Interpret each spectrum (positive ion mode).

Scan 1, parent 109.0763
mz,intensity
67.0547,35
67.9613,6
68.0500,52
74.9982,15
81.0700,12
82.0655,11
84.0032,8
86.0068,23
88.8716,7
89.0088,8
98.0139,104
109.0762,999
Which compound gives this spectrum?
The ion is C6H9N2+. Elutes at 9.0 min.

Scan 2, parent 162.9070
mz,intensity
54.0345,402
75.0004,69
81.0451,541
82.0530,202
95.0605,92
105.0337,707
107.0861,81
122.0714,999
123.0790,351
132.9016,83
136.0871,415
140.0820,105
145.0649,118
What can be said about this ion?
Unknown. Elutes at 9.0 min.

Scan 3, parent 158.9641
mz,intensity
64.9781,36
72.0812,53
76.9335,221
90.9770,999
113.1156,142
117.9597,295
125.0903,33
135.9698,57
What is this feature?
Likely inorganic or metal-containing ion. (p = 0.80). Elutes at 9.0 min.

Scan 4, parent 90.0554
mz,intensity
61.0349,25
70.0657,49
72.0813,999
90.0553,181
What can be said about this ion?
Tentative composition C3H8NO2+. Much of the strong signal is not assigned to this ion. Elutes at 9.0 min.

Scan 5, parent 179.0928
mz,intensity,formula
53.9223,106,
83.9298,119,
91.0548,122,
95.0607,245,C5H7N2+ (loss of C3H4N2O)
96.0558,120,C4H6N3+ (loss of C4H5NO)
97.0765,145,C5H9N2+ (loss of C3H2N2O)
137.0819,999,C6H9N4+ (loss of C2H2O)
155.9744,563,
164.0396,441,
179.0925,665,precursor
What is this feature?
Tentative composition C8H11N4O+. (p = 0.51). Elutes at 9.1 min.
Structure candidates for C8H10N4O [M+H]+, most likely first: 0.14 CC1CC(=O)Nc2ccnnc2N1 | 0.04 1-(6,7-dihydro-5H-pyrazino[2,3-c]pyridazin-8-yl)ethanone, CC(=O)N1CCNc2ccnnc21 | 0.04 Cc1nc(N)nc2c1CCC(=O)N2 | 0.78 something else

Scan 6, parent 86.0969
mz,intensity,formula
57.0580,28,
58.0658,167,C3H8N+ (loss of C2H4)
68.0500,21,
69.0341,68,
69.0704,172,C5H9+ (loss of NH3)
71.0609,19,
71.0735,36,
86.0968,999,precursor
What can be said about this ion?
C5H12N+; most likely C5H11N as [M+H]+. No structure assigned. (p = 0.77). Elutes at 9.1 min.

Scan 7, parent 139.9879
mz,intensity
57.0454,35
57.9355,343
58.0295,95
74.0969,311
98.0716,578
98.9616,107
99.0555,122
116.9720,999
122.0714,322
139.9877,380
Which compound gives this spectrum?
No confident match or formula. Elutes at 9.1 min.

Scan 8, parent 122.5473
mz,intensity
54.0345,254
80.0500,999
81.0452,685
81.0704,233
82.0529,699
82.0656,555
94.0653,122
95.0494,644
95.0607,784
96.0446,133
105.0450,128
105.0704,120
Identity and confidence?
No annotation. Elutes at 9.1 min.

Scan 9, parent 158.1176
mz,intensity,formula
56.0502,315,C3H6N+ (loss of C5H10O2)
57.0706,160,C4H9+ (loss of C4H7NO2)
58.0658,31,
69.0704,217,C5H9+ (loss of C3H7NO2)
70.0657,171,C4H8N+ (loss of C4H8O2)
70.9380,91,
74.0604,28,
86.0967,439,C5H12N+ (loss of C3H4O2)
87.0556,119,
95.0856,43,C7H11+ (loss of CH5NO2)
99.0557,32,
100.0757,37,
102.0553,197,C4H8NO2+ (loss of C4H8)
102.0917,257,C5H12NO+ (loss of C3H4O)
112.0757,101,C6H10NO+ (loss of C2H6O)
112.1121,999,C7H14N+ (loss of CH2O2)
130.1222,52,C7H16NO+ (loss of CO)
158.1170,347,precursor
What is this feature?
C8H16NO2+; most likely C8H15NO2 as [M+H]+. No structure assigned. (p = 0.86). Elutes at 9.1 min.
Structure candidates for C8H15NO2 [M+H]+, most likely first: 0.13 2-(ethenylamino)-4-methylpentanoic acid, C=CNC(CC(C)C)C(=O)O | 0.04 2-methyl-4-(2-methylpropyl)-1,3-oxazolidin-5-one, CC(C)CC1NC(C)OC1=O | 0.83 something else

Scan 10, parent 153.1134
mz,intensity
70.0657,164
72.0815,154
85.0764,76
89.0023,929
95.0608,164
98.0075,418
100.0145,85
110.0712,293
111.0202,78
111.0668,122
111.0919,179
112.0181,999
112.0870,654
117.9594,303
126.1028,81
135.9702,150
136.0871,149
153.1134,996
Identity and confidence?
The ion is C7H13N4+. Elutes at 9.1 min.

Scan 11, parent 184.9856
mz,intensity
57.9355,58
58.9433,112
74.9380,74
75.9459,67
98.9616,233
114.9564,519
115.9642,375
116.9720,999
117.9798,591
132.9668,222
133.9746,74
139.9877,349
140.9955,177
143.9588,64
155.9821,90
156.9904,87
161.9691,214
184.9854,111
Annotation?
Likely inorganic or metal-containing ion. (p = 0.80). Elutes at 9.1 min.

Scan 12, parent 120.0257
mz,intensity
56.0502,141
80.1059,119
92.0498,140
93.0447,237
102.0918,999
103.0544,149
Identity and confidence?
Not annotated. Elutes at 9.1 min.

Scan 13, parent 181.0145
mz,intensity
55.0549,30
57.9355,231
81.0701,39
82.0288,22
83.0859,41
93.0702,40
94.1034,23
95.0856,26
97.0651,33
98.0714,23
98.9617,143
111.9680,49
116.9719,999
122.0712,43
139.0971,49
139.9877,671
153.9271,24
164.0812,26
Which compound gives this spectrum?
Likely inorganic or metal-containing ion. (p = 0.80). Elutes at 9.2 min.

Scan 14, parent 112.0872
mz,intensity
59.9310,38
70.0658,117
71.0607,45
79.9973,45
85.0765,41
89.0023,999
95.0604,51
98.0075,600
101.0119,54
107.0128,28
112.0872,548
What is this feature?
C5H10N3+; most likely C5H9N3 as [M+H]+. No structure assigned. Much of the strong signal is not assigned to this ion. Elutes at 9.2 min.

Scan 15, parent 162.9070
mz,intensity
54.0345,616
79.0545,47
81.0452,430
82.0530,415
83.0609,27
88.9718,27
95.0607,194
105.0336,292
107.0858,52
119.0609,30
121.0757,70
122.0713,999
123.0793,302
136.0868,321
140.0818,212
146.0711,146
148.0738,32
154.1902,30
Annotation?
Not annotated. Elutes at 9.2 min.

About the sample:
Instrument: Q Exactive Plus
Preparation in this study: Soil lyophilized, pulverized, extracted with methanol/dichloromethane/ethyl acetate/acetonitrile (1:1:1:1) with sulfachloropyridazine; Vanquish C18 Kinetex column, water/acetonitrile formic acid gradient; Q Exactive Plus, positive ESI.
Run details: material: backyard soil; method: C18 reverse phase, positive mode, Q Exactive Plus; state: AL; setting: city: Pinson; extract: methanol/dichloromethane/ethyl acetate/acetonitrile 1:1:1:1
Data set: Universtiy of Oklahoma USA soils 2019
